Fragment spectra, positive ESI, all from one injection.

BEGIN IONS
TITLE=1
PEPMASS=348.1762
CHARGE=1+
56.0498 7 C3H6N+
60.0446 15 C2H6NO+
69.0701 8 C5H9+
70.0649 4 C4H8N+
72.0808 5 C4H10N+
74.0601 15 C3H8NO+
84.0445 16 C4H6NO+
86.0964 100 C5H12N+
87.0553 13 C3H7N2O+
102.0550 7 C4H8NO2+
128.1067 7 C7H14NO+
130.0497 10 C5H8NO3+
140.0708 5 C7H10NO2+
148.0607 17 C5H10NO4+
173.1284 70 C8H17N2O2+ (loss of C6H9NO5)
187.1439 6 C9H19N2O2+ (loss of C5H7NO5)
200.1393 8 C9H18N3O2+ (loss of C5H8O5)
201.1234 28 C9H17N2O3+ (loss of C5H9NO4)
203.1024 12 C8H15N2O4+ (loss of C6H11NO3)
215.1385 5 C10H19N2O3+ (loss of C4H7NO4)
229.1180 5 C10H17N2O4+ (loss of C4H9NO3)
231.0969 9 C9H15N2O5+ (loss of C5H11NO2)
END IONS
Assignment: Ion C14H26N3O7+, likely [M+H]+ of C14H25N3O7; structure open. Estimated probability 0.97. Eluted at 99 s.
Structure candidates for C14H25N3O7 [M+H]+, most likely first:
- Leu-Ser-Glu, CC(C)CC(N)C(=O)NC(CO)C(=O)NC(CCC(=O)O)C(=O)O, p=0.17
- none of these, p=0.83

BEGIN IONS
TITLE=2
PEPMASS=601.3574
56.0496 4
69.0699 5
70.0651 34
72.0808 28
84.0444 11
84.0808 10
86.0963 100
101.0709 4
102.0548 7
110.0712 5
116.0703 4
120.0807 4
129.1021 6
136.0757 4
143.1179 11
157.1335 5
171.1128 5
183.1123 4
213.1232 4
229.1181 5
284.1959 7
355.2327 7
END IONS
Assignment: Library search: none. No formula scored well. Small ions: 143.1179 C7H15N2O+, 129.1021 C6H13N2O+, 102.0548 C4H8NO2+, 86.0963 C5H12N+, 84.0808 C5H10N+, 84.0444 C4H6NO+, 72.0808 C4H10N+, 70.0651 C4H8N+, 69.0699 C5H9+. Eluted at 254 s.

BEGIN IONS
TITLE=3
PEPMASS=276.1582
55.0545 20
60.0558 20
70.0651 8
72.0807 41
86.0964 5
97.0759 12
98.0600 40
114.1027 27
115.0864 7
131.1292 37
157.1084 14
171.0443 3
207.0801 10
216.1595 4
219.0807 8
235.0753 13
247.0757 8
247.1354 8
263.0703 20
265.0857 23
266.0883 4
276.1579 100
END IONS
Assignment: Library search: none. No formula scored well. Small ions: 157.1084 C6H13N4O+, 131.1292 C5H15N4+, 115.0864 C5H11N2O+, 114.1027 C5H12N3+, 98.0600 C5H8NO+, 97.0759 C5H9N2+, 86.0964 C5H12N+, 72.0807 C4H10N+, 70.0651 C4H8N+, 55.0545 C4H7+. Eluted at 220 s.

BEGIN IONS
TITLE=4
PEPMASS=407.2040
81.0697 18 C6H9+
84.0807 17 C5H10N+
93.0698 24 C7H9+
95.0854 35 C7H11+
105.0698 26 C8H9+
107.0854 31 C8H11+
119.0855 24 C9H11+
131.0854 17 C10H11+
133.1011 21 C10H13+
135.1167 20 C10H15+
145.1011 33 C11H13+
147.1167 29 C11H15+
157.1011 18 C12H13+
159.1166 32 C12H15+
161.1324 17 C12H17+
253.1947 19
255.2104 40
273.2209 33
335.2365 16 C16H35N2O3S+ (loss of C2OS)
353.2469 69
371.2573 100
389.2679 44
END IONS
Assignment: Ion C18H35N2O4S2+, likely [M+H]+ of C18H34N2O4S2; structure open. A better scan would help confirm this. Estimated probability 0.86. Eluted at 323 s.
Structure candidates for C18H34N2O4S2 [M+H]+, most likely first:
- CSCCC(CCCCC(=O)NCCCCC(NC(C)=O)C(=O)O)SC (in silico), p=0.10
- none of these, p=0.90

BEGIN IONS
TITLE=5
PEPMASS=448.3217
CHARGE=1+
67.0542 7 C5H7+
75.0263 100 C3H7S+
81.0698 9 C6H9+
85.0283 16 C4H5O2+
85.0647 5 C5H9O+
92.0528 19 C3H10NS+
93.0699 8 C7H9+
95.0854 7 C7H11+
104.1070 6 C5H14NO+
105.0699 7 C8H9+
107.0854 9 C8H11+
119.0856 6 C9H11+
121.1012 5 C9H13+
133.1010 6 C10H13+
145.1013 5 C11H13+
147.1165 6 C11H15+
159.1171 5 C12H15+
174.0944 4 C8H16NOS+
175.1483 5 C13H19+
201.1636 6 C15H21+
339.2677 8 C24H35O+ (loss of C3H11NOS)
430.3134 53 C27H44NOS+ (loss of H2O)
END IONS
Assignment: Ion formula probably C27H46NO2S+. Estimated probability 0.84. Eluted at 413 s.

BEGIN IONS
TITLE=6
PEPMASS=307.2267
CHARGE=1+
55.0181 23 C3H3O+
55.0545 37 C4H7+
67.0542 46 C5H7+
69.0697 30 C5H9+
79.0541 58 C6H7+
81.0698 64 C6H9+
83.0856 22 C6H11+
93.0699 48 C7H9+
95.0488 21 C6H7O+
95.0855 38 C7H11+
97.0647 34 C6H9O+
97.1011 24 C7H13+
105.0699 44 C8H9+
107.0854 83 C8H11+
119.0856 27 C9H11+ (loss of C10H20O3)
121.1011 24 C9H13+ (loss of C10H18O3)
125.0964 21 C8H13O+ (loss of C11H18O2)
131.0856 19 C10H11+ (loss of C9H20O3)
133.1012 26 C10H13+ (loss of C9H18O3)
149.0957 22 C10H13O+ (loss of C9H18O2)
275.2004 100 C18H27O2+ (loss of CH4O)
307.2253 40 C19H31O3+ precursor
END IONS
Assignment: Tentatively the lipid FA 18:4;O methyl ester (C19H30O3, [M+H]+). Estimated probability 0.50. Eluted at 365 s.

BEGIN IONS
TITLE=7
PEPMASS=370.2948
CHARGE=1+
55.0545 8 C4H7+
60.0445 23 C2H6NO+
60.9970 5
67.0543 26 C5H7+
69.0699 10 C5H9+
81.0698 26 C6H9+
83.0856 5 C6H11+
91.0616 9
93.0697 10 C7H9+
95.0857 30 C7H11+
105.0693 5 C8H9+
109.1011 11 C8H13+
119.9417 6
121.1011 11 C9H13+
154.1225 7 C9H16NO+
158.1540 7 C9H20NO+
194.1310 6 C12H18O2+•
202.2258 6
296.2579 7 C18H34NO2+ (loss of C3H6O2)
328.0804 35
328.2842 15 C19H38NO3+ (loss of C2H2O)
370.2950 100 C21H40NO4+ precursor
END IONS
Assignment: Ion formula probably C21H40NO4+. Estimated probability 0.57. Eluted at 472 s.

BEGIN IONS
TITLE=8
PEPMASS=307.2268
55.0545 54 C4H7+
67.0543 52 C5H7+
69.0699 19 C5H9+
79.0543 52 C6H7+
81.0699 49 C6H9+
83.0854 21 C6H11+
93.0700 40 C7H9+
95.0491 19 C6H7O+
95.0855 33 C7H11+
97.1012 19 C7H13+
105.0698 34 C8H9+
107.0489 45 C7H7O+
107.0855 51 C8H11+
111.0803 19 C7H11O+ (loss of C12H20O2)
119.0857 29 C9H11+ (loss of C10H20O3)
125.0965 30 C8H13O+ (loss of C11H18O2)
133.1010 19 C10H13+ (loss of C9H18O3)
147.1169 21 C11H15+ (loss of C8H16O3)
149.0961 31 C10H13O+ (loss of C9H18O2)
203.1277 21
275.2007 100 C18H27O2+ (loss of CH4O)
307.2273 40 C19H31O3+ precursor
END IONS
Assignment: Tentatively the lipid FA 18:4;O methyl ester (C19H30O3, [M+H]+). Estimated probability 0.50. Eluted at 420 s.

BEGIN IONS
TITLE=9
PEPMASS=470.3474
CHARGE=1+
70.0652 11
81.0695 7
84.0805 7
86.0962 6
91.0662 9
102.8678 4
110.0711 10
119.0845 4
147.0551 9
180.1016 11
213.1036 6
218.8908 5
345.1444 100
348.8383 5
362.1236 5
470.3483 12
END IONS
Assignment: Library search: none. No formula scored well. Small ions: 110.0711 C5H8N3+, 86.0962 C5H12N+, 84.0805 C5H10N+, 81.0695 C6H9+, 70.0652 C4H8N+. Eluted at 302 s.

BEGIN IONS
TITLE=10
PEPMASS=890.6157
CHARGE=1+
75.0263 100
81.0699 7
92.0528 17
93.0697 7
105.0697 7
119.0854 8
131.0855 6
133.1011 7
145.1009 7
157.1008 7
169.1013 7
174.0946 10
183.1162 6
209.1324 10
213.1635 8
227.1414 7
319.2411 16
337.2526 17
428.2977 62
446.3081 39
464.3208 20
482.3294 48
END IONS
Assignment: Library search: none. No formula scored well. Small ions: 169.1013 C13H13+, 157.1008 C12H13+, 145.1009 C11H13+, 133.1011 C10H13+, 131.0855 C10H11+, 119.0854 C9H11+, 105.0697 C8H9+, 93.0697 C7H9+, 81.0699 C6H9+. Eluted at 377 s.

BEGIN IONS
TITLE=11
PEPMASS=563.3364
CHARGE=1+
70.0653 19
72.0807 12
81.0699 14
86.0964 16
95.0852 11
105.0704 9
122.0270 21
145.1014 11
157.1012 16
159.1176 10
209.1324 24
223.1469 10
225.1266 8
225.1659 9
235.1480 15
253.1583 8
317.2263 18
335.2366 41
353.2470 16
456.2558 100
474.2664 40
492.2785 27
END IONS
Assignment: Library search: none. No formula scored well. Small ions: 157.1012 C12H13+, 145.1014 C11H13+, 105.0704 C8H9+, 95.0852 C7H11+, 86.0964 C5H12N+, 81.0699 C6H9+, 72.0807 C4H10N+, 70.0653 C4H8N+. Eluted at 285 s.

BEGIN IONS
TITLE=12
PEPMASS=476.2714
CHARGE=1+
55.0544 10 C4H7+
56.0497 10 C3H6N+
70.0651 20 C4H8N+
72.0807 100 C4H10N+
74.0599 38 C3H8NO+
84.0444 14 C4H6NO+
84.0808 15 C5H10N+
86.0963 43 C5H12N+
101.0710 19 C4H9N2O+
102.0547 7 C4H8NO2+
110.0714 7 C5H8N3+
116.0703 6 C5H10NO2+
128.1068 20 C7H14NO+
129.1021 9 C6H13N2O+
173.1285 91 C8H17N2O2+
177.0872 18 C6H13N2O4+
201.1234 83 C9H17N2O3+
258.1464 6
276.1553 22 C11H22N3O5+
300.1920 18 C14H26N3O4+ (loss of C6H12N2O4)
401.2406 5
476.2665 10 C20H38N5O8+ precursor
END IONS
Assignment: Ion formula probably C20H38N5O8+. Estimated probability 0.58. Eluted at 182 s.

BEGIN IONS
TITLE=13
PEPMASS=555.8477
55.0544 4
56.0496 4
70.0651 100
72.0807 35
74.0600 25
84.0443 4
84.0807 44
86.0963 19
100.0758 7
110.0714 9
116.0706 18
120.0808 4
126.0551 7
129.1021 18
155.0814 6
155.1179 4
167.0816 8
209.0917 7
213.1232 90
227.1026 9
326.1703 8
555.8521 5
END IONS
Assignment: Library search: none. No formula scored well. Small ions: 167.0816 C8H11N2O2+, 155.0814 C7H11N2O2+, 129.1021 C6H13N2O+, 126.0551 C6H8NO2+, 116.0706 C5H10NO2+, 110.0714 C5H8N3+, 100.0758 C5H10NO+, 86.0963 C5H12N+, 84.0807 C5H10N+, 74.0600 C3H8NO+, 72.0807 C4H10N+, 70.0651 C4H8N+. Eluted at 221 s.

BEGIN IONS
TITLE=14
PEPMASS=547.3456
81.0697 18 C6H9+
95.0854 26 C7H11+
105.0698 18 C8H9+
107.0854 20 C8H11+
109.1012 17 C8H13+
122.0270 100
124.0427 39
143.0854 19 C11H11+
145.1010 22 C11H13+
159.1169 21 C12H15+
171.1163 17 C13H15+
253.1952 22 C19H25+
254.2003 23
255.2096 23 C19H27+
335.2370 26 C24H31O+
353.2460 26
354.2494 22
458.2708 32
474.2662 18
475.2693 37
476.2819 40
494.2954 25
END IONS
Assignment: Ion formula probably C27H48N4NaO6+. Another ion of the same compound would help confirm this. Estimated probability 0.50. Eluted at 315 s.

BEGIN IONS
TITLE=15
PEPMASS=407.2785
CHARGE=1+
67.0544 16 C5H7+
81.0698 28 C6H9+
93.0699 31 C7H9+
95.0856 32 C7H11+
105.0697 28 C8H9+
107.0858 26 C8H11+
109.1013 17 C8H13+
119.0854 24 C9H11+
131.0856 15 C10H11+
133.1009 16 C10H13+
145.1013 29 C11H13+
147.1168 15 C11H15+
157.1012 17 C12H13+
159.1170 20 C12H15+
213.1635 18 C16H21+ (loss of C8H18O5)
243.1376 19
307.2429 22 C23H31+ (loss of CH8O5)
335.2365 29 C24H31O+ (loss of H8O4)
353.2468 100 C24H33O2+ (loss of 3 H2O)
371.2575 60 C24H35O3+ (loss of 2 H2O)
389.2691 52 C24H37O4+ (loss of H2O)
407.2784 22 C24H39O5+ precursor
END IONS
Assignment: Ion C24H39O5+, likely [M+H]+ of C24H38O5; structure open. Estimated probability 0.85. Eluted at 360 s.
Structure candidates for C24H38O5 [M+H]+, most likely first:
- CC(CCC(=O)O)C1CCC2C3C(=O)C(O)C4CC(O)CCC4(C)C3CCC12C, p=0.05
- 3alpha,12beta-Dihydroxy-11-oxo-5beta-cholan-24-oic Acid, CC(CCC(=O)O)C1CCC2C3CCC4CC(O)CCC4(C)C3C(=O)C(O)C12C, p=0.04
- CC(CCC(=O)O)C1CCC2C3C(=O)CC4CC(O)CCC4(C)C3C(O)CC12C, p=0.03
- CC12CCC(O)CC1C(=O)CC1C2CCC2(C)C(C(CO)CCC(=O)O)CCC12 (in silico), p=0.03
- none of these, p=0.85

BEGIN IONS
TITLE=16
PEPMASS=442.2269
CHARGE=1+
69.0334 1
69.0701 1
70.0650 11 C4H8N+
72.0807 2
84.0441 2
84.0807 4 C5H10N+
85.0285 1
86.0963 100 C5H12N+
110.0713 4
111.0441 1
116.0704 2
132.1019 84 C6H14NO2+
136.0758 2
164.8454 1
166.1466 1
213.1221 3
439.7317 1
END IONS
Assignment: Ion formula probably C17H33N5NaO7+. Another ion of the same compound would help confirm this. Estimated probability 0.89. Eluted at 63 s.

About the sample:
Species: Mus musculus
MS platform: Q Exactive
Sample: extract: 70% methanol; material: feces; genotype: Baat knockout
Data set: BAAT knockout mouse metabolome
Tags: Mouse, bile acid, BAAT
